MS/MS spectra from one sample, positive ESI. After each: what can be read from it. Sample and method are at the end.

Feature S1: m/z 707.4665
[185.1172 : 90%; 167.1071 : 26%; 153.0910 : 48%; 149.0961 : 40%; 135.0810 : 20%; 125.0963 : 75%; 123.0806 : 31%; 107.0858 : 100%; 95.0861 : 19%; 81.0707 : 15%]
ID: Candidate ion formulas, none certain: C47H63O5+, score 0.41. Low-mass fragments fit 167.1071 C10H15O2+, 149.0961 C10H13O+, 135.0810 C9H11O+, 125.0963 C8H13O+, 123.0806 C8H11O+, 107.0858 C8H11+, 95.0861 C7H11+. tR 14.7 min.

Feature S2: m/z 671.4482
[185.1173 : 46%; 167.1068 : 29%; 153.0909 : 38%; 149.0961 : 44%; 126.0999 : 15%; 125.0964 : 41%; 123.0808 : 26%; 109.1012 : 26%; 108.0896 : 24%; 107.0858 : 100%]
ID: Candidate ion formulas, none certain: C35H63N2O10+, score 0.12. Low-mass fragments fit 149.0961 C10H13O+, 125.0964 C8H13O+, 123.0808 C8H11O+, 109.1012 C8H13+, 107.0858 C8H11+. tR 14.8 min.

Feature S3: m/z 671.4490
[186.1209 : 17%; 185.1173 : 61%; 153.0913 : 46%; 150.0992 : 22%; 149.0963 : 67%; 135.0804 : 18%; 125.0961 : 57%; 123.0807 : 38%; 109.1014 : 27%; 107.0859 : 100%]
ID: Low-mass fragments fit 153.0913 C9H13O2+, 149.0963 C10H13O+, 135.0804 C9H11O+, 125.0961 C8H13O+, 123.0807 C8H11O+, 109.1014 C8H13+, 107.0859 C8H11+. tR 15.1 min.

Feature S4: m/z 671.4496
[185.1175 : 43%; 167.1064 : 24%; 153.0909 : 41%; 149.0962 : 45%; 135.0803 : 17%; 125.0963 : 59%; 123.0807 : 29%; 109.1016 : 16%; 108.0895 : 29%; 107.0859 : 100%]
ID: Best ion formula, uncertain: C40H63O8+. Another ion of the same compound would help confirm this. tR 14.8 min.
Peak assignments: 107.0859: C8H11+; 109.1016: C8H13+; 123.0807: C8H11O+; 125.0963: C8H13O+; 135.0803: C9H11O+; 149.0962: C10H13O+; 153.0909: C9H13O2+; 167.1064: C10H15O2+; 185.1175: C10H17O3+

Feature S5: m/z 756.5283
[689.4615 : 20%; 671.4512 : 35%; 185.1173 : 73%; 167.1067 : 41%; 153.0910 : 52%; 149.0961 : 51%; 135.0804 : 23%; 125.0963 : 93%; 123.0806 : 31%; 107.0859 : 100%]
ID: Best ion formula, uncertain: C41H74NO11+. A better scan would help confirm this. tR 14.9 min.
Peak assignments: 107.0859: C8H11+; 123.0806: C8H11O+; 125.0963: C8H13O+; 135.0804: C9H11O+; 149.0961: C10H13O+; 153.0910: C9H13O2+; 167.1067: C10H15O2+; 185.1173: C10H17O3+; 671.4512: C40H63O8+ (CH11NO3 lost); 689.4615: C40H65O9+ (CH9NO2 lost)

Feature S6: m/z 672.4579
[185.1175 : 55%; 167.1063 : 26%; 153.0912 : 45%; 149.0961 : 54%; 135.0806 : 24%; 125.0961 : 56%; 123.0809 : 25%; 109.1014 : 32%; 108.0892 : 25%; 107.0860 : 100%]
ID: Candidate ion formulas, none certain: C38H62N3O7+, score 0.61. Top candidate: [M+H]+ of C38H61N3O7. If C38H62N3O7+: fragments: 185.1175 C10H17O3+, 167.1063 C10H15O2+, 153.0912 C9H13O2+, 149.0961 C10H13O+, 135.0806 C9H11O+, 125.0961 C8H13O+, 123.0809 C8H11O+, 109.1014 C8H13+, 107.0860 C8H11+. tR 14.8 min.

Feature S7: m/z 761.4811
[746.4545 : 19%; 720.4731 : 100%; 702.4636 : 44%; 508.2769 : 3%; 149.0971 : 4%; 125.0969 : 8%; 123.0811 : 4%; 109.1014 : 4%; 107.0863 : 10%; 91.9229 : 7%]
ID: Best ion formula, uncertain: C41H70NaO11+. A better scan would help confirm this. tR 15.0 min.

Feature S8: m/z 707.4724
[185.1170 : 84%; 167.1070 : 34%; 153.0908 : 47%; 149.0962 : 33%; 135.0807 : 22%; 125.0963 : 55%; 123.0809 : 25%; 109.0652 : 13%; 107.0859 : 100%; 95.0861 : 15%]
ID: The ion is C40H67O10+. tR 14.7 min.
Peak assignments: 95.0861: C7H11+; 107.0859: C8H11+; 109.0652: C7H9O+; 123.0809: C8H11O+; 125.0963: C8H13O+; 135.0807: C9H11O+; 149.0962: C10H13O+; 153.0908: C9H13O2+; 167.1070: C10H15O2+; 185.1170: C10H17O3+
Ranked candidates: Nigericin, COC1CC(CC2CCC(C)C(C(C)C(=O)O)O2)OC2(OC(C)(C3CCC(C)(C4OC(C5OC(O)(CO)C(C)CC5C)CC4C)O3)CC2C)C1C as [M+H-H2O]+ (0.30); COC1CC(CC2CCC(C)C(C(C)C(=O)O)O2)OC2(OC(C)(C3CCC(C)(C4OC(C5OC(C=O)C(C)CC5C)CC4C)O3)CC2C)C1C as [M+H]+ (0.14); Abierixin, COC1CC(CC(O)CCC(C)C=C(C)C(=O)O)OC2(OC(C)(C3CCC(C)(C4OC(C5OC(O)(CO)C(C)CC5C)CC4C)O3)CC2C)C1C as [M+H-H2O]+ (0.05); none of these (0.51)

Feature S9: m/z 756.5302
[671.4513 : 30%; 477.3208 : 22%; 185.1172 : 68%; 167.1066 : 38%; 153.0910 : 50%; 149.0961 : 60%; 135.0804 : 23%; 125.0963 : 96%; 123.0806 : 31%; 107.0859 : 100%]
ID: Low-mass fragments fit 149.0961 C10H13O+, 135.0804 C9H11O+, 125.0963 C8H13O+, 123.0806 C8H11O+, 107.0859 C8H11+. tR 14.9 min.

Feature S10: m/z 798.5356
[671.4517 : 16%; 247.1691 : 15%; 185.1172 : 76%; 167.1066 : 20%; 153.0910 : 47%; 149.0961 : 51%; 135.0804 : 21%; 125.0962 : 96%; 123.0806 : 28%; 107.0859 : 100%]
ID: Tentatively COC(=O)C(C)C1OC(CC2CC(OC)C(C)C3(O2)OC(C)(C2CCC(C)(C4OC(C5OC(O)(COC(C)=O)C(C)CC5C)CC4C)O2)CC3C)CCC1C or a related isomer (C43H72O12, [M+NH4]+). tR 15.0 min.
Peak assignments: 107.0859: C8H11+; 123.0806: C8H11O+; 125.0962: C8H13O+; 135.0804: C9H11O+; 149.0961: C10H13O+; 153.0910: C9H13O2+; 167.1066: C10H15O2+; 185.1172: C10H17O3+; 247.1691: C16H23O2+; 671.4517: C40H63O8+
Ranked candidates for C43H72O12 [M+NH4]+: COC(=O)C(C)C1OC(CC2CC(OC)C(C)C3(O2)OC(C)(C2CCC(C)(C4OC(C5OC(O)(COC(C)=O)C(C)CC5C)CC4C)O2)CC3C)CCC1C (0.27); COC1CC(CC2CCC(C)C(C(C)C(=O)O)O2)OC2(OC(C)(C3CCC(C)(C4OC(C5OC(COC(C)=O)(OC)C(C)CC5C)CC4C)O3)CC2C)C1C (in silico) (0.03); none of these (0.70)

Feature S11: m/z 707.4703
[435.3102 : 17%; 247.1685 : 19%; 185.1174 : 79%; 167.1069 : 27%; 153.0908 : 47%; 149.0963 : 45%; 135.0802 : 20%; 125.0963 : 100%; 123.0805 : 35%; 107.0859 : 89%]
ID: Ion C40H67O10+, likely [M+H]+ of C40H66O10; structure open. tR 14.7 min.
Peak assignments: 107.0859: C8H11+; 123.0805: C8H11O+; 125.0963: C8H13O+; 135.0802: C9H11O+; 149.0963: C10H13O+; 153.0908: C9H13O2+; 167.1069: C10H15O2+; 185.1174: C10H17O3+; 435.3102: C26H43O5+
Ranked candidates: Nigericin, COC1CC(CC2CCC(C)C(C(C)C(=O)O)O2)OC2(OC(C)(C3CCC(C)(C4OC(C5OC(O)(CO)C(C)CC5C)CC4C)O3)CC2C)C1C as [M+H-H2O]+ (0.16); COC1CC(CC2CCC(C)C(C(C)C(=O)O)O2)OC2(OC(C)(C3CCC(C)(C4OC(C5OC(C=O)C(C)CC5C)CC4C)O3)CC2C)C1C as [M+H]+ (0.05); COC(=O)C(C)C1OC(CC2CC(O)C(C)C3(O2)OC(C)(C2CCC(C)(C4OC(C5OC(C=O)C(C)CC5C)CC4C)O2)CC3C)CCC1C as [M+H]+ (in silico) (0.04); none of these (0.75)

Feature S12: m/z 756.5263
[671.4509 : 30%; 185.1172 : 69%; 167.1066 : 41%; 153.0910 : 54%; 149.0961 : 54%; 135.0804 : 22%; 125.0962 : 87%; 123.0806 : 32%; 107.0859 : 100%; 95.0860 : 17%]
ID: Ion C41H74NO11+, likely [M+NH4]+ of C41H70O11; structure open. tR 15.0 min.
Peak assignments: 95.0860: C7H11+; 107.0859: C8H11+; 123.0806: C8H11O+; 125.0962: C8H13O+; 135.0804: C9H11O+; 149.0961: C10H13O+; 153.0910: C9H13O2+; 167.1066: C10H15O2+; 185.1172: C10H17O3+; 671.4509: C40H63O8+ (CH11NO3 lost)
Ranked candidates for C41H70O11 [M+NH4]+: COC1CC(CC2CCC(C)C(C(C)C(=O)O)O2)OC2(OC(C)(C3CCC(C)(C4OC(C5OC(CO)(OC)C(C)CC5C)CC4C)O3)CC2C)C1C (0.08); COCC1(O)OC(C2CC(C)C(C3(C)CCC(C4(C)CC(C)C5(OC(CC6CCC(C)C(C(C)C(=O)O)O6)CC(OC)C5C)O4)O3)O2)C(C)CC1C (0.04); COC(=O)C(C)C1OC(CC2CC(OC)C(C)C3(O2)OC(C)(C2CCC(C)(C4OC(C5OC(O)(CO)C(C)CC5C)CC4C)O2)CC3C)CCC1C (in silico) (0.04); COC1CC(CC(O)CCC(C)C=C(C)C(=O)O)OC2(OC(C)(C3CCC(C)(C4OC(C5OC(OC)(OC)C(C)CC5C)CC4C)O3)CC2C)C1C (0.04); none of these (0.80)

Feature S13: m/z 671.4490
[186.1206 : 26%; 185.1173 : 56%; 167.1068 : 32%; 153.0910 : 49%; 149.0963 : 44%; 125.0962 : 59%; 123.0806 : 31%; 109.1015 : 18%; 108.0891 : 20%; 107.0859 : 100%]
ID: Candidate ion formulas, none certain: C38H64NaO8+, score 0.32. Low-mass fragments fit 149.0963 C10H13O+, 125.0962 C8H13O+, 123.0806 C8H11O+, 109.1015 C8H13+, 107.0859 C8H11+. tR 14.7 min.

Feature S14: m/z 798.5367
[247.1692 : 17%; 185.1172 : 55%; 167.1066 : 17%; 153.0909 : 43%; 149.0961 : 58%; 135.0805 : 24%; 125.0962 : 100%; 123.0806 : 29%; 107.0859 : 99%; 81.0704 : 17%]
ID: Tentatively COC(=O)C(C)C1OC(CC2CC(OC)C(C)C3(O2)OC(C)(C2CCC(C)(C4OC(C5OC(O)(COC(C)=O)C(C)CC5C)CC4C)O2)CC3C)CCC1C or a related isomer (C43H72O12, [M+NH4]+). tR 14.9 min.
Peak assignments: 81.0704: C6H9+; 107.0859: C8H11+; 123.0806: C8H11O+; 125.0962: C8H13O+; 135.0805: C9H11O+; 149.0961: C10H13O+; 153.0909: C9H13O2+; 167.1066: C10H15O2+; 185.1172: C10H17O3+; 247.1692: C16H23O2+
Ranked candidates for C43H72O12 [M+NH4]+: COC(=O)C(C)C1OC(CC2CC(OC)C(C)C3(O2)OC(C)(C2CCC(C)(C4OC(C5OC(O)(COC(C)=O)C(C)CC5C)CC4C)O2)CC3C)CCC1C (0.27); COC1CC(CC2CCC(C)C(C(C)C(=O)O)O2)OC2(OC(C)(C3CCC(C)(C4OC(C5OC(COC(C)=O)(OC)C(C)CC5C)CC4C)O3)CC2C)C1C (in silico) (0.03); none of these (0.70)

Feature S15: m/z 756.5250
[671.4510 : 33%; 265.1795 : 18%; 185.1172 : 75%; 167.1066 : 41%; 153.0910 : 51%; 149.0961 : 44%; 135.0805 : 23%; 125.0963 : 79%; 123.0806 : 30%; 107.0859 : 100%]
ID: Ion C41H74NO11+, likely [M+NH4]+ of C41H70O11; structure open. tR 14.8 min.
Peak assignments: 107.0859: C8H11+; 123.0806: C8H11O+; 125.0963: C8H13O+; 135.0805: C9H11O+; 149.0961: C10H13O+; 153.0910: C9H13O2+; 167.1066: C10H15O2+; 185.1172: C10H17O3+; 265.1795: C16H25O3+; 671.4510: C40H63O8+ (CH11NO3 lost)
Ranked candidates for C41H70O11 [M+NH4]+: COC1CC(CC2CCC(C)C(C(C)C(=O)O)O2)OC2(OC(C)(C3CCC(C)(C4OC(C5OC(CO)(OC)C(C)CC5C)CC4C)O3)CC2C)C1C (0.08); COCC1(O)OC(C2CC(C)C(C3(C)CCC(C4(C)CC(C)C5(OC(CC6CCC(C)C(C(C)C(=O)O)O6)CC(OC)C5C)O4)O3)O2)C(C)CC1C (0.04); COC(=O)C(C)C1OC(CC2CC(OC)C(C)C3(O2)OC(C)(C2CCC(C)(C4OC(C5OC(O)(CO)C(C)CC5C)CC4C)O2)CC3C)CCC1C (in silico) (0.04); COC1CC(CC(O)CCC(C)C=C(C)C(=O)O)OC2(OC(C)(C3CCC(C)(C4OC(C5OC(OC)(OC)C(C)CC5C)CC4C)O3)CC2C)C1C (0.04); none of these (0.80)

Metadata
Organism listed for the study: Streptomyces
Instrument: Q Exactive
Medium: MYM
Genotype: wild type
Extract: methanol
Project: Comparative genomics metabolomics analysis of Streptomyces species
